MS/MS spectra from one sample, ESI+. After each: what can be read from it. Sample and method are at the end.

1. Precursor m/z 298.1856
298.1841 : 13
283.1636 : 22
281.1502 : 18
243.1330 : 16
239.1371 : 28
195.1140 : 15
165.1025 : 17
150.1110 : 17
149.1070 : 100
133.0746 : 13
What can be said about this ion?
By mass alone: 149.1070 C9H13N2+. Candidate ion formulas, none certain: C13H24N5O3+ 0.41. Eluted at 1.5 min.

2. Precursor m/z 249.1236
249.1227 : 34 "C13H17N2O3+ precursor"
177.1170 : 9
163.0864 : 100 "C9H11N2O+ loss of C4H6O2"
161.0699 : 11 "C9H9N2O+ loss of C4H8O2"
160.0974 : 8 "C7H14NO3+ loss of C6H3N"
159.0923 : 9 "C10H11N2+ loss of C3H6O3"
146.0833 : 24 "C9H10N2+•"
146.0652 : 8
145.0752 : 47 "C9H9N2+ loss of C4H8O3"
133.0736 : 16
Annotation?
Ion C13H17N2O3+, likely [M+H]+ of C13H16N2O3; structure open. Eluted at 1.6 min.

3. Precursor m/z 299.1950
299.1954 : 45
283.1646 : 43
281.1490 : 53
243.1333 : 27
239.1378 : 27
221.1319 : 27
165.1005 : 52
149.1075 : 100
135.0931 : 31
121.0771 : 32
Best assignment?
Neutral losses: C4H8 to 243.1333. Eluted at 1.5 min.

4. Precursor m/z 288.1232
288.1225 : 30 "C16H18NO4+ precursor"
217.1010 : 5
203.0893 : 15
202.0864 : 100 "C12H12NO2+ loss of C4H6O2"
188.0711 : 8 "C11H10NO2+ loss of C5H8O2"
184.0781 : 7
172.0748 : 14 "C11H10NO+ loss of C5H8O3"
146.0603 : 10 "C9H8NO+ loss of C7H10O3"
137.0719 : 5
107.0479 : 6 "C7H7O+ loss of C9H11NO3"
What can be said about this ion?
Ion C16H18NO4+, likely [M+H]+ of C16H17NO4; structure open. Eluted at 2.2 min.
Possible structures for C16H17NO4 [M+H]+ (probability): Cc1cc(C)cc(NC(=O)C2C3C=CC(O3)C2C(=O)O)c1 (0.05); flexinine, OC1CC2N3CCC2(c2cc4c(cc2C3)OCO4)C2OC12 (0.04); OC1C=CC2N3CCC2(c2cc4c(cc2C3)OCO4)C1O (0.04); other (0.87)

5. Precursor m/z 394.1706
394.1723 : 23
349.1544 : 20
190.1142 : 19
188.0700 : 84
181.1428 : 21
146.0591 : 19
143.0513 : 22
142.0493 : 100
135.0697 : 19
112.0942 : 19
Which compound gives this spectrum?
By mass alone: 142.0493 C6H8NO3+. Eluted at 2.4 min.

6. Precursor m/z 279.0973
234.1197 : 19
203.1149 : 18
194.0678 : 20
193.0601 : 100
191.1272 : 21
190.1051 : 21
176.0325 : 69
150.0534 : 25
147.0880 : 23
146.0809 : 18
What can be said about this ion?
Ion formula probably C13H15N2O5+. Eluted at 1.9 min.

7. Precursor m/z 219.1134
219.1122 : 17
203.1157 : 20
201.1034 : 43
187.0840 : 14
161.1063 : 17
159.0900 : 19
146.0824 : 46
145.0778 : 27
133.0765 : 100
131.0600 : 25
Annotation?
Ion C12H15N2O2+, likely [M+H]+ of C12H14N2O2; structure open. Eluted at 1.8 min.

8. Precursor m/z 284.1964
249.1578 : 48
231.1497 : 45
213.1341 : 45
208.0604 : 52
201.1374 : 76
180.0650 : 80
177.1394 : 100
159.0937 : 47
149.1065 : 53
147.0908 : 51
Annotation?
The ion is C14H26N3O3+. A better scan would help confirm this. Eluted at 1.8 min.

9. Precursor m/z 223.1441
223.1435 : 90 "C12H19N2O2+ precursor"
193.0596 : 8
179.1178 : 8 "C10H15N2O+ loss of C2H4O"
150.1195 : 8
138.1100 : 28
137.1074 : 100 "C8H13N2+ loss of C4H6O2"
134.0605 : 10 "C8H8NO+ loss of C4H11NO"
110.0578 : 8
108.0441 : 11 "C6H6NO+ loss of C6H13NO"
87.0461 : 8
Best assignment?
Ion formula probably C12H19N2O2+. Eluted at 1.7 min.

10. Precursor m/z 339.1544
339.1541 : 100 "C16H23N2O6+ precursor"
337.1750 : 27
322.1428 : 24
321.1450 : 64 "C16H21N2O5+ loss of H2O"
211.1073 : 24 "C10H15N2O3+ loss of C6H8O3"
193.1323 : 37 "C11H17N2O+ loss of C5H6O5"
193.0992 : 55
175.0874 : 60 "C10H11N2O+ loss of C6H12O5"
173.1046 : 22
133.0768 : 26 "C8H9N2+"
What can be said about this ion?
Ion C16H23N2O6+, likely [M+H]+ of C16H22N2O6; structure open. A better scan would help confirm this. Eluted at 2.0 min.

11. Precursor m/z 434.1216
432.1827 : 20
273.1353 : 20
233.0588 : 48
179.0483 : 42
170.0290 : 21 "C3H8NO7+"
162.0199 : 72
144.0098 : 23
130.0502 : 19 "C5H8NO3+"
127.0383 : 100 "C6H7O3+"
116.0154 : 24 "C4H6NOS+"
Which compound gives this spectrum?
Ion C16H24N3O9S+, likely [M+H]+ of C16H23N3O9S; structure open. Likely class: Carboxylic acids and derivatives. A better scan would help confirm this. Eluted at 1.5 min.

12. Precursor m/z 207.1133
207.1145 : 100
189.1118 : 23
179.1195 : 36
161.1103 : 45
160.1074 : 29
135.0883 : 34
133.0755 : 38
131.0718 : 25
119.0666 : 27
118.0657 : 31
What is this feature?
By mass alone: 133.0755 C8H9N2+, 118.0657 C8H8N+. Eluted at 2.6 min.

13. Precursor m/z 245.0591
185.1179 : 13
170.0884 : 13
155.0737 : 13
144.0289 : 13 "C5H6NO4+ loss of C4H7NS"
143.0354 : 17
142.0320 : 100 "C6H8NOS+ loss of C3H5NO3"
116.0213 : 15
114.0383 : 30 "C5H8NS+ loss of C4H5NO4"
108.0462 : 13
80.0486 : 14 "C5H6N+ loss of C4H7NO4S"
What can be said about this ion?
Ion formula probably C9H13N2O4S+. Eluted at 2.6 min.

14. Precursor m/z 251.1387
251.1398 : 100 "C13H19N2O3+ precursor"
189.1020 : 21 "C11H13N2O+ loss of C2H6O2"
167.0678 : 10
161.1056 : 24
160.1005 : 60 "C10H12N2+•"
150.0523 : 11
149.1017 : 10
147.0880 : 11
145.0746 : 17
133.0773 : 11
Annotation?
Ion formula probably C13H19N2O3+. Eluted at 1.7 min.

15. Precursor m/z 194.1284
177.1376 : 18
177.1015 : 21 "C10H13N2O+ loss of NH3"
159.0919 : 14 "C10H11N2+ loss of H2O + NH3"
149.1044 : 17
147.0933 : 15
146.0545 : 14
136.0956 : 19
135.0910 : 100 "C8H11N2+ loss of C2H5NO"
108.0665 : 19
93.0453 : 16 "C5H5N2+ loss of C5H11NO"
Identity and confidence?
Ion C10H16N3O+, likely [M+H]+ of C10H15N3O; structure open. Eluted at 1.9 min.
Possible structures for C10H15N3O [M+H]+ (probability): Sabcomeline, CON=C(C#N)C1CN2CCC1CC2 (0.46); 2-amino-6-ethyl-3-(methylamino)benzamide, CCc1ccc(NC)c(N)c1C(N)=O (0.06); spiro[1,5,6,7-tetrahydroimidazo[4,5-c]pyridine-4,4'-oxane], c1nc2c([nH]1)CCNC21CCOCC1 (0.04); other (0.44)

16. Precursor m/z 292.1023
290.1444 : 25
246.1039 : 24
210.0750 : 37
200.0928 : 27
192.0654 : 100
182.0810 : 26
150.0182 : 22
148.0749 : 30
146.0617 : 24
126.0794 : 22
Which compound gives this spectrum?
Ion formula probably C11H18NO8+. Much of the strong signal is not assigned to this ion. Eluted at 2.4 min.

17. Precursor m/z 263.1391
263.1410 : 53 "C14H19N2O3+ precursor"
245.1277 : 20 "C14H17N2O2+ loss of H2O"
227.1176 : 39 "C14H15N2O+ loss of 2 H2O"
201.1054 : 27
199.1188 : 25
185.1064 : 100 "C12H13N2+ loss of C2H6O3"
172.0954 : 27
171.0920 : 62 "C11H11N2+ loss of C3H8O3"
146.0561 : 19
107.0591 : 20 "C6H7N2+ loss of C8H12O3"
Best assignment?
Ion C14H19N2O3+, likely [M+H]+ of C14H18N2O3; structure open. Eluted at 2.2 min.

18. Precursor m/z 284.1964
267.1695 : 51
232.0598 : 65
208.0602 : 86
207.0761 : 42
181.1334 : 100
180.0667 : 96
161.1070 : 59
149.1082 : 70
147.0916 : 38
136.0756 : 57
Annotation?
Ion formula probably C14H26N3O3+. A better scan would help confirm this. Much of the strong signal is not assigned to this ion. Eluted at 2.6 min.

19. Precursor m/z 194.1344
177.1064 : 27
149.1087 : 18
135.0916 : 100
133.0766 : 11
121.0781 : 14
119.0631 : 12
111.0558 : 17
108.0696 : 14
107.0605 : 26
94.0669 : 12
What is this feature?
Unassigned. Eluted at 1.9 min.

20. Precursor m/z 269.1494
234.1283 : 20
233.1279 : 42 "C13H17N2O2+ loss of 2 H2O"
206.1167 : 40 "C12H16NO2+ loss of CH5NO2"
173.1075 : 29 "C11H13N2+ loss of C2H8O4"
149.1061 : 26 "C9H13N2+ loss of C4H8O4"
147.0959 : 24
146.0968 : 100 "C10H12N+ loss of C3H9NO4"
133.0717 : 23
131.0728 : 43 "C9H9N+•"
120.0794 : 24
Annotation?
Ion formula probably C13H21N2O4+. Eluted at 1.9 min.
Possible structures for C13H20N2O4 [M+H]+ (probability): Dihydroxymelphalan, NC(Cc1ccc(N(CCO)CCO)cc1)C(=O)O (0.38); other (0.62)

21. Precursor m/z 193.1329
193.1330 : 100 "C11H17N2O+ precursor"
175.1240 : 35 "C11H15N2+ loss of H2O"
175.0847 : 21
149.1090 : 27
147.0905 : 24 "C9H11N2+ loss of C2H6O"
136.0979 : 37
135.0911 : 100 "C8H11N2+ loss of C3H6O"
131.0641 : 17
109.0753 : 20 "C6H9N2+ loss of C5H8O"
107.0593 : 23 "C6H7N2+ loss of C5H10O"
What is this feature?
Ion C11H17N2O+, likely [M+H]+ of C11H16N2O; structure open. Eluted at 1.5 min.

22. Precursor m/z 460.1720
255.1338 : 15 "C12H19N2O4+"
237.1214 : 27
205.0958 : 19 "C11H13N2O2+"
189.0745 : 16
188.0704 : 100 "C11H10NO2+"
175.1228 : 27 "C11H15N2+"
170.0594 : 8 "C11H8NO+"
148.1121 : 13 "C10H14N+"
146.0607 : 27 "C9H8NO+"
127.0367 : 16 "C4H5N3O2+•"
Annotation?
Ion formula probably C22H26N3O8+. Eluted at 2.5 min.

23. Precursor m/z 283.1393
208.1068 : 24 "C10H14N3O2+ loss of C2H5NO2"
179.0802 : 32 "C9H11N2O2+ loss of C3H8N2O2"
177.1013 : 40 "C10H13N2O+ loss of C2H6N2O3"
166.0865 : 46 "C9H12NO2+ loss of C3H7N3O2"
160.0730 : 24
134.0963 : 25 "C9H12N+ loss of C3H7N3O4"
133.0760 : 31 "C8H9N2+ loss of C4H10N2O4"
123.0915 : 25 "C7H11N2+ loss of C5H8N2O4"
122.0961 : 100 "C8H12N+ loss of C4H7N3O4"
120.0820 : 60
Annotation?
Ion C12H19N4O4+, likely [M+H]+ of C12H18N4O4; structure open. A better scan would help confirm this. Eluted at 1.5 min.

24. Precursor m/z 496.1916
292.1160 : 3
205.0981 : 21 "C11H13N2O2+"
189.0737 : 15
188.0708 : 100 "C11H10NO2+"
159.0900 : 4
147.0618 : 6
146.0591 : 21 "C9H8NO+"
144.0786 : 5
142.0602 : 3
132.0815 : 5 "C9H10N+"
Identity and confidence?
Ion C22H30N3O10+, likely [M+H]+ of C22H29N3O10; structure open. Likely class: Carboxylic acids and derivatives. Eluted at 2.3 min.

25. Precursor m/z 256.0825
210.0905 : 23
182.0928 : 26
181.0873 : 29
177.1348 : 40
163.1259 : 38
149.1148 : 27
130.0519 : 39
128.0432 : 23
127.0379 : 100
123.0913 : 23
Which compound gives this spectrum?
Ion formula probably C11H14NO6+. A better scan would help confirm this. Much of the strong signal is not assigned to this ion. Eluted at 2.1 min.

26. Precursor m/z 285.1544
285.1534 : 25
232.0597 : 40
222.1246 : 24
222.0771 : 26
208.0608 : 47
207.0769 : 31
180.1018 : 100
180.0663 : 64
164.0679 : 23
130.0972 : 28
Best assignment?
Unknown. Eluted at 1.9 min.

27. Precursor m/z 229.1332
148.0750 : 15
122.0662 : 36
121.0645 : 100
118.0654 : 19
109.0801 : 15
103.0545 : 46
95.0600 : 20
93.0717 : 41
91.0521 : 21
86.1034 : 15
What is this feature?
Ion C14H17N2O+, likely [M+H]+ of C14H16N2O; structure open. Much of the strong signal is not assigned to this ion. Eluted at 1.7 min.

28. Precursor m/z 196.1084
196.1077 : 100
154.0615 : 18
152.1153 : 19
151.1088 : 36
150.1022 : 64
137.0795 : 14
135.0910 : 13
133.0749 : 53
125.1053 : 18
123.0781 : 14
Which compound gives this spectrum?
Ion formula probably C9H14N3O2+. A better scan would help confirm this. Eluted at 1.5 min.

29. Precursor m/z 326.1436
311.1590 : 28
265.1161 : 10
211.1170 : 10
200.0915 : 11
194.1035 : 100 "C8H12N5O+ loss of C5H8O4"
190.0878 : 10
177.1010 : 10
152.0748 : 13
148.0729 : 15
127.0395 : 15 "C6H7O3+ loss of C7H13N5O2"
Annotation?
Ion formula probably C13H20N5O5+. A better scan would help confirm this. Eluted at 2.0 min.

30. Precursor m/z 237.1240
237.1271 : 42
219.1130 : 33 "C12H15N2O2+ loss of H2O"
201.0997 : 56
177.1041 : 36
173.1050 : 32
159.0917 : 100 "C10H11N2+ loss of C2H6O3"
147.0929 : 29
146.0827 : 49 "C9H10N2+•"
145.0761 : 65 "C9H9N2+ loss of C3H8O3"
118.0650 : 25 "C8H8N+ loss of C4H9NO3"
Annotation?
Ion C12H17N2O3+, likely [M+H]+ of C12H16N2O3; structure open. Eluted at 1.5 min.

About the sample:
Organism: Solanum tuberosum
Mass spectrometer: maXis Impact
Sample: treatment: Fries; strain: All Red; flesh color: Red; material: potato tuber; method: C18 reversed-phase, positive polarity, maXis Impact
Study: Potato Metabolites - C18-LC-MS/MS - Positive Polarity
Tags: Potato metabolites
